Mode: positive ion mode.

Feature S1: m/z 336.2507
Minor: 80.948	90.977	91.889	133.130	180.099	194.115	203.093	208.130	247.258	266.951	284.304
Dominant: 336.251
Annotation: Ion formula probably C18H35NNaO3+. A better scan would help confirm this. RT 297 s.

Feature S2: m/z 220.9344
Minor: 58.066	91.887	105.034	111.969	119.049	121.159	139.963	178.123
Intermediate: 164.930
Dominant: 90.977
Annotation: Likely inorganic or metal-containing ion. RT 298 s.

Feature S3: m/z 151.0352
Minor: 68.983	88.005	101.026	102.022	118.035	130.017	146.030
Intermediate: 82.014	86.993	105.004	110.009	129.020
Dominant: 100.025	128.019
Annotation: Reads as magnesium adduct ion (MgC5H7N2O2+). RT 298 s.

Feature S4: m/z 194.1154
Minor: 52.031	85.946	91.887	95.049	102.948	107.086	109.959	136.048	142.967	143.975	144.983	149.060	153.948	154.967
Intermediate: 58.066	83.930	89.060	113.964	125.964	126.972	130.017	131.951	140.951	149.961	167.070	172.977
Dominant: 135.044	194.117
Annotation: Likely inorganic or metal-containing ion. A better scan would help confirm this. RT 306 s.

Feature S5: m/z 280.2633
Intermediate: 79.055 [C6H7+]	91.055 [C7H7+]	93.070 [C7H9+]	97.065 [C6H9O+]	100.076 [C5H10NO+]	107.086 [C8H11+]	111.081 [C7H11O+]	111.117 [C8H15+]	114.092 [C6H12NO+]	119.086 [C9H11+]	125.096 [C8H13O+]	135.117 [C10H15+]	137.132 [C10H17+]	139.112 [C9H15O+]	147.117 [C11H15+]	149.133 [C11H17+]	161.133	163.148 [C12H19+]	246.230	264.240	280.263 [C18H34NO+ precursor]
Dominant: 55.055 [C4H7+]	57.071 [C4H9+]	67.055 [C5H7+]	69.071 [C5H9+]	71.086 [C5H11+]	81.070 [C6H9+]	83.086 [C6H11+]	95.086 [C7H11+]	97.102 [C7H13+]	109.101 [C8H13+]	121.101 [C9H13+]	123.117 [C9H15+]	133.101 [C10H13+]	245.226 [C18H29+ (H2O + NH3 lost)]	263.237 [C18H31O+ (NH3 lost)]
Annotation: Tentatively the lipid FA 18:2 amide (C18H33NO, [M+H]+). RT 306 s.

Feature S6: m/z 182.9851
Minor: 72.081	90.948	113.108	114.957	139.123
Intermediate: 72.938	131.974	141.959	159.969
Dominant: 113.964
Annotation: Likely inorganic or metal-containing ion. RT 308 s.

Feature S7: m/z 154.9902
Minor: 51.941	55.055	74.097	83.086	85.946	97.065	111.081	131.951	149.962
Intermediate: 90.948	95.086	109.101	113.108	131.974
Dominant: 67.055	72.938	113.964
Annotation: Reads as iron adduct ion (FeC4H7N2O+). RT 309 s.

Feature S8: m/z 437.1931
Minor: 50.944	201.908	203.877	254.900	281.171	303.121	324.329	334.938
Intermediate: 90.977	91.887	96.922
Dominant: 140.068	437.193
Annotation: Ion formula probably C24H30NaO6+. Another ion of the same compound would help confirm this. Some main peaks are unassigned, so the spectrum may be mixed. RT 312 s.

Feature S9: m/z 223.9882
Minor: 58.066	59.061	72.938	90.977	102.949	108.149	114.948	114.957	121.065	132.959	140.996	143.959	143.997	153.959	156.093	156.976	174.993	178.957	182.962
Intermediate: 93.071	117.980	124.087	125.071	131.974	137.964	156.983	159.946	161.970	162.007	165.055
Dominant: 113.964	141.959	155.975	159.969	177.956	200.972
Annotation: Likely inorganic or metal-containing ion. RT 313 s.

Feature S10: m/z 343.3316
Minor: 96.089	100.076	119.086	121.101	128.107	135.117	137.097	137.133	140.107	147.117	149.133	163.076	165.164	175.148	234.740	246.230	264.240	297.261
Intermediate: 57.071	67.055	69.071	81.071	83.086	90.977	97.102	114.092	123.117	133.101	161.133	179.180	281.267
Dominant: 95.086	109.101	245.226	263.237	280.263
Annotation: Small ions: 140.107 C8H14NO+, 137.133 C10H17+, 137.097 C9H13O+, 135.117 C10H15+, 133.101 C10H13+, 128.107 C7H14NO+, 123.117 C9H15+, 121.101 C9H13+, 119.086 C9H11+, 114.092 C6H12NO+, 109.101 C8H13+, 100.076 C5H10NO+, 97.102 C7H13+, 95.086 C7H11+, 81.071 C6H9+. RT 316 s.

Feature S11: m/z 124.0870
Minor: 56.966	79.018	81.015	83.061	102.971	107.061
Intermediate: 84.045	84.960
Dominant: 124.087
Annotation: Ion formula probably C6H10N3+. A better scan would help confirm this. RT 316 s.

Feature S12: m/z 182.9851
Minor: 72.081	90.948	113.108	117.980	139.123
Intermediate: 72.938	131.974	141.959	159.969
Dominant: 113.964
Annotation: Likely inorganic or metal-containing ion. RT 319 s.

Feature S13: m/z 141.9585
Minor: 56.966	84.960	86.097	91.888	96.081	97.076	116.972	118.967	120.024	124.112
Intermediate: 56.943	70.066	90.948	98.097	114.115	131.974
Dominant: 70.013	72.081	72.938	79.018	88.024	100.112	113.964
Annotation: Reads as iron adduct ion (FeC3H4NO2+). A better scan would help confirm this. RT 321 s.

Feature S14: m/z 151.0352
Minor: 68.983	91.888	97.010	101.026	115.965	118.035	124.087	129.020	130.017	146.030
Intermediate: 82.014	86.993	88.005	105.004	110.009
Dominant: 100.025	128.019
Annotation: Reads as magnesium adduct ion (MgC5H7N2O2+). RT 322 s.

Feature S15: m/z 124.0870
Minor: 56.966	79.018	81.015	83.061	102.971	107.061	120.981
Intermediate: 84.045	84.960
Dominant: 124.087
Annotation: Ion formula C6H10N3+; adduct and structure open. A better scan would help confirm this. RT 327 s.

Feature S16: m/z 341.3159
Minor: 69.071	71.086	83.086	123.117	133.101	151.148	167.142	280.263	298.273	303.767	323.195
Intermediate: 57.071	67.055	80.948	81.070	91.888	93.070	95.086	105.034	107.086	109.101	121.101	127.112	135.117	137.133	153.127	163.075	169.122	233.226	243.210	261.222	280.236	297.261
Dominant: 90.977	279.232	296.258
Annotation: Ion formula probably C20H41N2O2+. A better scan would help confirm this. RT 331 s.

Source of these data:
Source: Homo sapiens
MS platform: Q Exactive
Study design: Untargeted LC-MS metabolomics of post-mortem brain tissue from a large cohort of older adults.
Run details: material: brain tissue
Dataset: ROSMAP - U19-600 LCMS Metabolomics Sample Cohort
